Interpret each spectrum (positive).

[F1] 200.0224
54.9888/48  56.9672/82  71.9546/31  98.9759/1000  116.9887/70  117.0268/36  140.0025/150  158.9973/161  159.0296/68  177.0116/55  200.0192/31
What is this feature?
Reads as calcium adduct ion (CaC6H10NO4+). (p = 0.80). Observed at 203 s.

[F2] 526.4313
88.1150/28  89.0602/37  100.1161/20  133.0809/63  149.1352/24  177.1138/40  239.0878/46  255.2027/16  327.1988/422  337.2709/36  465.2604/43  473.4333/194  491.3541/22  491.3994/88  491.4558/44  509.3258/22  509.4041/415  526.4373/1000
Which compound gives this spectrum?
Neutral losses: NH3 to 509.4041. By mass alone: 89.0602 C4H9O2+. Observed at 336 s.

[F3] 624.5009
161.1349/45  175.1533/44  215.1792/46[C16H23+]  221.1159/204  229.1949/34  243.2063/30  369.3513/1000[C27H45+]  589.4581/412  607.4716/40
Best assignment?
Tentative composition C40H66NO4+. Another ion of the same compound would help confirm this. (p = 0.50). Observed at 397 s.

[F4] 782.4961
86.0979/46  125.0003/103[C2H6O4P+]  184.0730/1000[C5H15NO4P+]  184.8502/57  184.9620/86  185.0685/71  185.1686/55  478.3291/30  496.3377/94[C24H51NO7P+]  526.3264/45  780.0556/281
Annotation?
Tentative composition C42H73NO10P+. Class: Glycerophospholipids. (p = 0.79). Observed at 373 s.
Ranked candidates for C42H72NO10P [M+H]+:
  CCCCC=CCCCCCCCC(=O)OCC(COP(=O)([O-])OCC[N+](C)(C)C)OC(=O)CCCC=CCC1C=CC(=O)C1C=CC(O)CCCCC 17%
  CCCCC=CCCCCCCCC(=O)OC(COC(=O)CCCC=CCC1C=CC(=O)C1C=CC(O)CCCCC)COP(=O)([O-])OCC[N+](C)(C)C 6%
  none of these 77%

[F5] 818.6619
184.0718/118  185.0754/51  300.2872/50  370.3585/54  397.3813/67[C29H49+]  509.3539/49  545.3657/66  575.5042/148  577.5214/84[C37H69O4+]  601.5234/125  603.5239/80  620.6086/69  638.6026/484  656.6161/1000[C40H82NO5+]  758.4938/73  758.5406/49  759.5389/48  760.5979/80  783.6112/88  800.6026/58  800.6409/44  801.6074/54
What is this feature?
A weak lead: PC 38:0, C46H92NO8P, [M+H]+. (p = 0.63). Observed at 454 s.

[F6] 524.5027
184.0730/67  224.2433/34  236.2374/449[C16H30N+]  250.2516/148[C17H32N+]  254.2481/63[C16H32NO+]  264.2675/55[C18H34N+]  488.4846/103[C33H62NO+ loss of 2 H2O]  506.4916/1000[C33H64NO2+ loss of H2O]  524.5004/205[precursor]
Identity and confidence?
Likely the lipid Cer 33:1;O2 (C33H65NO3, [M+H]+). (p = 0.79). Observed at 395 s.

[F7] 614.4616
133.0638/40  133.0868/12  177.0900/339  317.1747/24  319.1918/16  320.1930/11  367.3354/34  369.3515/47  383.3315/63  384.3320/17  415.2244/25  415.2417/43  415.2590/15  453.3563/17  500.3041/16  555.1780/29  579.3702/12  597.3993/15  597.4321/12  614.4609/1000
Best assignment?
Unknown. Observed at 238 s.

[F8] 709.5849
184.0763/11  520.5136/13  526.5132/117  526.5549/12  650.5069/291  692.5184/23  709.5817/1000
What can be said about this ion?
Candidate ion formulas, none certain: C45H77N2O4+, score 0.09. Observed at 352 s.

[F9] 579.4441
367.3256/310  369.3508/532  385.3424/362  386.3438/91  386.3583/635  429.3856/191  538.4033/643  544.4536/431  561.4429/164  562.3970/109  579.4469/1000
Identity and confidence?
Tentative composition C38H59O4+. This scan alone may not settle the call. Observed at 311 s.

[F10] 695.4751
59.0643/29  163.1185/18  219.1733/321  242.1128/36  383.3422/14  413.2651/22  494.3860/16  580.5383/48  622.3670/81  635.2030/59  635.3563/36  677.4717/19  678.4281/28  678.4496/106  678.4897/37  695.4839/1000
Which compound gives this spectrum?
Neutral losses: NH3 to 678.4496. Candidate ion formulas, none certain: C40H63N4O6+, score 0.32. Observed at 245 s.

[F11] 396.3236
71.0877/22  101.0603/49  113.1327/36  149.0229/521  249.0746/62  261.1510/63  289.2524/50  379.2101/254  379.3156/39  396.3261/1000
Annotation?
By mass alone: 113.1327 C8H17+, 101.0603 C5H9O2+. Observed at 219 s.

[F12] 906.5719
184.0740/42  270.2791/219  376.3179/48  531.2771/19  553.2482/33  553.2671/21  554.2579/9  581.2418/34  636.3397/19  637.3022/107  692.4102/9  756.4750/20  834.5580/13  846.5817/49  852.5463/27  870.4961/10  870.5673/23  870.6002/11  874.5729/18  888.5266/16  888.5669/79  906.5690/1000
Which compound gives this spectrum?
Neutral losses: H2O to 888.5669, 3 H2O to 852.5463. Observed at 167 s.

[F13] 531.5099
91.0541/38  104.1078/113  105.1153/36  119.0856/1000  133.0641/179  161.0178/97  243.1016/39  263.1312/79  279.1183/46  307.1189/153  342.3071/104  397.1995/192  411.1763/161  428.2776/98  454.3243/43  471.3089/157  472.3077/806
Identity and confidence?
By mass alone: 119.0856 C9H11+, 104.1078 C5H14NO+. Observed at 145 s.

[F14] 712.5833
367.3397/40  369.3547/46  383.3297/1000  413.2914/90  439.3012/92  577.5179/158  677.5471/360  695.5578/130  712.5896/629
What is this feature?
Neutral losses: NH3 to 695.5578, H2O + NH3 to 677.5471. Observed at 400 s.

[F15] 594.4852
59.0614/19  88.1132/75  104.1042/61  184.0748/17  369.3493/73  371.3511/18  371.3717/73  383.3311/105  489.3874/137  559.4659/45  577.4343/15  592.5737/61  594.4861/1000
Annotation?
By mass alone: 88.1132 C5H14N+, 59.0614 C2H7N2+. Observed at 341 s.

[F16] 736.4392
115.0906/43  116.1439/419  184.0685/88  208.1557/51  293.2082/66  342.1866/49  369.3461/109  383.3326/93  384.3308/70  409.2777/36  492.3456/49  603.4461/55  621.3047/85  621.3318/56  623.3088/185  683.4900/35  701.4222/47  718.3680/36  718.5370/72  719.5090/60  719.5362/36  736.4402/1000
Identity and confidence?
By mass alone: 116.1439 C7H18N+. Observed at 291 s.

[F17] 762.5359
125.0000/33  184.0736/1000[C5H15NO4P+]  185.0765/452  186.0779/197  369.3514/39  760.1361/97
What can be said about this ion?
Tentative composition C44H77NO7P+. This scan alone may not settle the call. (p = 0.72). Observed at 405 s.

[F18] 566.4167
104.1062/36[C5H14NO+]  124.9994/10[C2H6O4P+]  184.0712/146  184.0850/21  383.3519/24[C24H47O3+]  391.2846/12  489.3263/13  510.1899/14  536.2436/14  548.4066/130[C29H59NO6P+ loss of H2O]  549.3152/19  566.4182/1000[precursor]
Identity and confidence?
Ion formula C29H61NO7P+; adduct and structure open. Class: Glycerophospholipids. (p = 1.00). Observed at 217 s.

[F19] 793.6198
184.0726/1000[C5H15NO4P+]  185.0761/147  370.3519/32  734.5642/101[C44H79O6P+•]  735.5687/961[C44H80O6P+ loss of C2H6N2]  760.5845/47  761.5844/31  772.5789/50  773.5797/46  784.5749/31
Annotation?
A weak lead: SM 41:5;O2, C46H85N2O6P, [M+H]+. (p = 0.64). Observed at 398 s.

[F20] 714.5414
147.1157/34  293.2130/59[C18H29O3+]  295.2244/31  311.2233/46[C18H31O4+]  367.3380/208[C27H43+]  369.3521/1000[C27H45+]  370.3552/138  371.3602/100  381.3199/31  385.3453/53[C27H45O+]  661.5524/288  679.5641/212  697.5921/36  714.5433/265[precursor]
Annotation?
Tentative composition C47H72NO4+. (p = 0.68). Observed at 454 s.
Ranked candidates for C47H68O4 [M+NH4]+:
  CCCCOc1ccc(-c2ccc(OCCCC(=O)OC3CCC4(C)C(=CCC5C4CCC4(C)C(C(C)CCCC(C)C)CCC54)C3)cc2)cc1 11%
  CC(C)CCCC(C)C1CCC2C3CC=C4CC(OC(=O)CCCCCCCCC(=O)Oc5ccc6ccccc6c5)CCC4(C)C3CCC12C (in silico) 3%
  none of these 86%

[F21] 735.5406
184.0732/378[C5H15NO4P+]  185.0763/64  331.1942/58  349.1991/66  367.2125/86  367.3372/38  369.3507/1000[C27H45+]  370.3535/136  383.3312/102[C27H43O+]  384.3329/139  535.4143/40  699.5306/65  700.5358/56  717.5402/108  718.5445/156[C42H75N2O5P+•]
Best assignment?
Tentative composition C42H76N2O6P+. (p = 0.66). Observed at 421 s.

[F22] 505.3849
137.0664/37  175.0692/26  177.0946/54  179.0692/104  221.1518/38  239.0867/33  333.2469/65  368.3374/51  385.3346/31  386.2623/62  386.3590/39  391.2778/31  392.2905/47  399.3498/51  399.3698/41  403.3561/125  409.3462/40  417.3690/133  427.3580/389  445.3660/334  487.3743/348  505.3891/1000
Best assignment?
Neutral losses: H2O to 487.3743, C2H4O2 to 445.3660. Observed at 295 s.

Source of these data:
Run type: pooled QC
Method: reversed phase LC-QTOF
Title: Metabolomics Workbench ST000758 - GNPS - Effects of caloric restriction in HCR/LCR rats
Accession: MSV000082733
